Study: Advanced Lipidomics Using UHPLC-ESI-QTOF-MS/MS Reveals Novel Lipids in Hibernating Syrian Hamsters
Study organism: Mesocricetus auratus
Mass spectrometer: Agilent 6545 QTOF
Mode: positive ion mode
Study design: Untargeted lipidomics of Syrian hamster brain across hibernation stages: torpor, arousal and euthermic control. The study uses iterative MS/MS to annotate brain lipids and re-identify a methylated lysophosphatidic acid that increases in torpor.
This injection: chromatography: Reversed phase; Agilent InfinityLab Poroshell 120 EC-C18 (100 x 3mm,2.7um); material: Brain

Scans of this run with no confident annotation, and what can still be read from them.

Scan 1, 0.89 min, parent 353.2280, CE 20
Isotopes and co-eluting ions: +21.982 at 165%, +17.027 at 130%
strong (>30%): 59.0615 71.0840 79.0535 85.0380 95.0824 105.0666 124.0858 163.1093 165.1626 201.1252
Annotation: Fragments with one fitting formula: 85.0380 C3H5N2O+, 71.0840 C5H11+, 59.0615 C2H7N2+.

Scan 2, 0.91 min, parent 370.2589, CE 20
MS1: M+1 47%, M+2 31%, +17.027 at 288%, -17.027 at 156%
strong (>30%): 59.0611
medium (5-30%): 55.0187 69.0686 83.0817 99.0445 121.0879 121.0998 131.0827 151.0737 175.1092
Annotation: Fragments with one fitting formula: 69.0686 C5H9+, 59.0611 C2H7N2+, 55.0187 C3H3O+.

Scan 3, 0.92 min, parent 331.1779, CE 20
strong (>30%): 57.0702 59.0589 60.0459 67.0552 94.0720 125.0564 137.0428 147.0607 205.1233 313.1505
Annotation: Fragments with one fitting formula: 67.0552 C5H7+, 60.0459 C2H6NO+, 59.0589 C2H7N2+, 57.0702 C4H9+.

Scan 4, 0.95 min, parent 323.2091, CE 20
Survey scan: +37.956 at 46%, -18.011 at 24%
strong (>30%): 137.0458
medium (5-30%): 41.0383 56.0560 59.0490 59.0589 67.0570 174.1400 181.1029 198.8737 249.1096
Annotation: Fragments with one fitting formula: 59.0589 C2H7N2+, 59.0490 C3H7O+, 41.0383 C3H5+.

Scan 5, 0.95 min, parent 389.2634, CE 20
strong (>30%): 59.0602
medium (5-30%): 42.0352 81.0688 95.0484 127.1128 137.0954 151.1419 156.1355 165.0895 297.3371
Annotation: Tentative composition C22H38NaO4+. Another ion of the same compound would help confirm this. Some main peaks are unassigned, so the spectrum may be mixed.

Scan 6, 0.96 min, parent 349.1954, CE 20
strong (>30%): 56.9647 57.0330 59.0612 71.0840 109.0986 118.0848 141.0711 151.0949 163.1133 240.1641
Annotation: Fragments with one fitting formula: 118.0848 C5H12NO2+, 71.0840 C5H11+, 59.0612 C2H7N2+, 57.0330 C3H5O+.

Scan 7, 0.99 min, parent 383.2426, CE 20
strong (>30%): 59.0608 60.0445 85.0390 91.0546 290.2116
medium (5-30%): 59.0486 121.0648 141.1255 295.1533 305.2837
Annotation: Tentative composition C21H35O6+. The call may need more than this one scan. Some main peaks are unassigned, so the spectrum may be mixed.

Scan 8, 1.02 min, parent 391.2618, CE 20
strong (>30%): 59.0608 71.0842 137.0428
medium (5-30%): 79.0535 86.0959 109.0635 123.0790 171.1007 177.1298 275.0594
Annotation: Tentative formulas, best first: C19H39N2O4S+ 0.21. Fragments with one fitting formula: 86.0959 C5H12N+, 71.0842 C5H11+, 59.0608 C2H7N2+.

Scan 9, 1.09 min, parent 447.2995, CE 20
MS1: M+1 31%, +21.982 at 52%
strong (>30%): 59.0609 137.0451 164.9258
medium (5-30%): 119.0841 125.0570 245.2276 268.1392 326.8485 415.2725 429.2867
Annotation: Precursor loses H2O to 429.2867, CH4O to 415.2725. Fragments with one fitting formula: 59.0609 C2H7N2+.

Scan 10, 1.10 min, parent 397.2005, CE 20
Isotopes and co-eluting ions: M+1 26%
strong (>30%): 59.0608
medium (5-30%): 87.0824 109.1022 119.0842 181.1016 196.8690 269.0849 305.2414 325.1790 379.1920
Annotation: Fragments with one fitting formula: 109.1022 C8H13+, 59.0608 C2H7N2+.

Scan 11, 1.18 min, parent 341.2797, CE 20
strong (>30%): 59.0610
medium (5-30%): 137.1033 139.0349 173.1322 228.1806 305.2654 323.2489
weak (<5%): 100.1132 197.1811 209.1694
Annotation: Tentative formulas, best first: C19H37N2O3+ 0.23. Fragments with one fitting formula: 59.0610 C2H7N2+.

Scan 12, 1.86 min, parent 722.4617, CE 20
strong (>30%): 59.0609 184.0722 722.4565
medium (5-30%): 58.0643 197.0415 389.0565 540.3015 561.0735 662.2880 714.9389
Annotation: Fragments with one fitting formula: 59.0609 C2H7N2+, 58.0643 C3H8N+.

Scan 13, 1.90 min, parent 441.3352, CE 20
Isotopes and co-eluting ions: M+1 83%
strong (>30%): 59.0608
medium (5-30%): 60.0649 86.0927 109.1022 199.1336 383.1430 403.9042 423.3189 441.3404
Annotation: Fragments with one fitting formula: 109.1022 C8H13+, 59.0608 C2H7N2+.

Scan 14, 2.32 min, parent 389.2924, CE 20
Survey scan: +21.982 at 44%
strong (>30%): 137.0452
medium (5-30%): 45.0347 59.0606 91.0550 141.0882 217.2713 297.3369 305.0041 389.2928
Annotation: Tentative formulas, best first: C22H37N4O2+ 0.15. Fragments with one fitting formula: 59.0606 C2H7N2+, 45.0347 C2H5O+.

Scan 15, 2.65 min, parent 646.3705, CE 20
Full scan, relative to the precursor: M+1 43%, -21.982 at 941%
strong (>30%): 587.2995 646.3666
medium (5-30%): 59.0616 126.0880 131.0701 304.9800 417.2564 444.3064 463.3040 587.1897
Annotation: Precursor loses C3H9N to 587.2995. Fragments with one fitting formula: 59.0616 C2H7N2+.

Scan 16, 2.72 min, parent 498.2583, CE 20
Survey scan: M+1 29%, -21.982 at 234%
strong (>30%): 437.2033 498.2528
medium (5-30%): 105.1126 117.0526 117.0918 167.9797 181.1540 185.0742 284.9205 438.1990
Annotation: Fragments with one fitting formula: 117.0526 C5H9O3+, 105.1126 C3H13N4+.

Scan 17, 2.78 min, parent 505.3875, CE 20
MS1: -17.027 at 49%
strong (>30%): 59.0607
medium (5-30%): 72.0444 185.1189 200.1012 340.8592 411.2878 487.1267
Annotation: Fragments with one fitting formula: 72.0444 C3H6NO+, 59.0607 C2H7N2+.

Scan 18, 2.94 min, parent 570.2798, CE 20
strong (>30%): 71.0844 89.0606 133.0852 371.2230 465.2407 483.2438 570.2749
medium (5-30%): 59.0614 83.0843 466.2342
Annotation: Fragments with one fitting formula: 89.0606 C4H9O2+, 83.0843 C6H11+, 71.0844 C5H11+, 59.0614 C2H7N2+. The spectrum may be mixed.

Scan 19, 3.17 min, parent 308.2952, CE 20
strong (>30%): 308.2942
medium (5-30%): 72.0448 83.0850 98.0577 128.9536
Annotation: Tentative composition C20H38NO+. (p = 0.51).
Peak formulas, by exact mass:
- 308.2942 C20H38NO+ precursor
- 83.0850 C6H11+
- 72.0448 C3H6NO+

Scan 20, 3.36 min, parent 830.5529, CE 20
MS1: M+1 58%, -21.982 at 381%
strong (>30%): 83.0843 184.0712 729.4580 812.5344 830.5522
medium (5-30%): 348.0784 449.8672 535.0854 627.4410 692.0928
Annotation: Precursor loses H2O to 812.5344. Fragments with one fitting formula: 83.0843 C6H11+.

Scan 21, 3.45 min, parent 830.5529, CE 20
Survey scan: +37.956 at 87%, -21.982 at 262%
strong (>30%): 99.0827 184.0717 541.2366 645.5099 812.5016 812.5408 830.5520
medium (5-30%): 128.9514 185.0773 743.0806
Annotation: Precursor loses H2O to 812.5408.

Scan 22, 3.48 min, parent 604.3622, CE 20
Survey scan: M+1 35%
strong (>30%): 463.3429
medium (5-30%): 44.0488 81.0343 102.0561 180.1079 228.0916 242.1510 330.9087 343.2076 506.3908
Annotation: Precursor loses C2H8NO4P to 463.3429. Fragments with one fitting formula: 102.0561 C4H8NO2+, 44.0488 C2H6N+.

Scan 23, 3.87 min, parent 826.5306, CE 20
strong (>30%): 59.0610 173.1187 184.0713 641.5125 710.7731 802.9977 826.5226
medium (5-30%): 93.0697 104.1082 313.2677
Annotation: Fragments with one fitting formula: 104.1082 C5H14NO+, 59.0610 C2H7N2+.

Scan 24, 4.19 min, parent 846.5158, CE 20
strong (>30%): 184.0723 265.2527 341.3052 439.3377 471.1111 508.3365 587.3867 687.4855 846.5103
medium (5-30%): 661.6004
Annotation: No annotation. The spectrum may be mixed.

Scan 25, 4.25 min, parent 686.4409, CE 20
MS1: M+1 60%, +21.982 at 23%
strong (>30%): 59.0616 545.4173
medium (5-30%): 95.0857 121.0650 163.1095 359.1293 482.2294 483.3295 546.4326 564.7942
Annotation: Precursor loses C2H8NO4P to 545.4173. Fragments with one fitting formula: 59.0616 C2H7N2+.

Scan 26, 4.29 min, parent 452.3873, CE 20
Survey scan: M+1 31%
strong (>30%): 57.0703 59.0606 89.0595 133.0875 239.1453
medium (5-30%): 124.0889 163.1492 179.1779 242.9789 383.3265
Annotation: Fragments with one fitting formula: 163.1492 C12H19+, 89.0595 C4H9O2+, 59.0606 C2H7N2+, 57.0703 C4H9+.

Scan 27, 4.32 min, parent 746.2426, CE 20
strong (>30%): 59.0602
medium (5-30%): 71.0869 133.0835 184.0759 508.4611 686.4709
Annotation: Fragments with one fitting formula: 71.0869 C5H11+, 59.0602 C2H7N2+. The spectrum may be mixed.

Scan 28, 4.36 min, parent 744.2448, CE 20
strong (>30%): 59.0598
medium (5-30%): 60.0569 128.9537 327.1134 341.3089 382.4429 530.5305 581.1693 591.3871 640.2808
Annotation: Fragments with one fitting formula: 59.0598 C2H7N2+.

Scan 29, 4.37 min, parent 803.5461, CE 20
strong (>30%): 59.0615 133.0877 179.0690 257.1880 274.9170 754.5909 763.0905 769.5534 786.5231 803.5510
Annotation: Precursor loses NH3 to 786.5231, H2S to 769.5534. Fragments with one fitting formula: 59.0615 C2H7N2+.

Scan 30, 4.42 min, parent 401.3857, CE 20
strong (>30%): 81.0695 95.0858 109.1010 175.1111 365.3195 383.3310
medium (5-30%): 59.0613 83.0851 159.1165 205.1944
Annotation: Fragments with one fitting formula: 83.0851 C6H11+, 59.0613 C2H7N2+.

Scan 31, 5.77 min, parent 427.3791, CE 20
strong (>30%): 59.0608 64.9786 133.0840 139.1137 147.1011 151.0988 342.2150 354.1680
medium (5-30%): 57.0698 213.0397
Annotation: Fragments with one fitting formula: 59.0608 C2H7N2+, 57.0698 C4H9+.

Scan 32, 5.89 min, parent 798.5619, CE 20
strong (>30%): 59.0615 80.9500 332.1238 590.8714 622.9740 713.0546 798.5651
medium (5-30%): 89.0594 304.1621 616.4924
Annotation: Fragments with one fitting formula: 89.0594 C4H9O2+, 59.0615 C2H7N2+.

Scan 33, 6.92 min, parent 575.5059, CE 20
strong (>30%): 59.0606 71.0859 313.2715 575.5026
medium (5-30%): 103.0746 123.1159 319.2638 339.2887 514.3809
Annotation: Fragments with one fitting formula: 71.0859 C5H11+, 59.0606 C2H7N2+.

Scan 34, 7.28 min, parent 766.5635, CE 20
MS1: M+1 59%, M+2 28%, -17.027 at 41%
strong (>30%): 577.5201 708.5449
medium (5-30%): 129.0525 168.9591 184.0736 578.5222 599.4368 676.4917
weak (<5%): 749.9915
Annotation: Tentative composition C40H81NO10P+. (p = 0.81).
Peak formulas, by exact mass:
- 708.5449 C38H79NO8P+ (C2H2O2 lost)
- 577.5201 C37H69O4+
- 129.0525 C6H9O3+
